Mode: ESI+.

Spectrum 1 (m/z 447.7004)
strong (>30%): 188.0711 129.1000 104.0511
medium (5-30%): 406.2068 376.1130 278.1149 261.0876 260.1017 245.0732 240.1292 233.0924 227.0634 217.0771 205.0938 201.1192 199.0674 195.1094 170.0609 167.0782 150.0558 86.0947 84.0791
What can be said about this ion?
No confident match or formula. Observed at 2.7 min.

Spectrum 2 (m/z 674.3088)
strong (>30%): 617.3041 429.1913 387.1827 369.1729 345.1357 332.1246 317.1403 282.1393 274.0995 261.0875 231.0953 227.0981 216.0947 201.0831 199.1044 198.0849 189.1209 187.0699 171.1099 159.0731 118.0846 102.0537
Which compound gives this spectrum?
Fragments with one fitting formula: 118.0846 C5H12NO2+, 102.0537 C4H8NO2+. Observed at 2.8 min.

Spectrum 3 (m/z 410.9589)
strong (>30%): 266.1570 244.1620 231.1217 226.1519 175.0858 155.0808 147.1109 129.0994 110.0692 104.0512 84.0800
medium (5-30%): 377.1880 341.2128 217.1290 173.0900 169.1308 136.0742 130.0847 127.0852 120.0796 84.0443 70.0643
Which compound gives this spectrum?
Fragments with one fitting formula: 84.0800 C5H10N+, 84.0443 C4H6NO+, 70.0643 C4H8N+. Possible markers: 84.0800 (lysine or pipecolate immonium), 84.0443 (glutamate or glutamine fragment), 70.0643 (proline immonium). Observed at 2.8 min.

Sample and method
Sample origin: Mus musculus
MS platform: impact
Preparation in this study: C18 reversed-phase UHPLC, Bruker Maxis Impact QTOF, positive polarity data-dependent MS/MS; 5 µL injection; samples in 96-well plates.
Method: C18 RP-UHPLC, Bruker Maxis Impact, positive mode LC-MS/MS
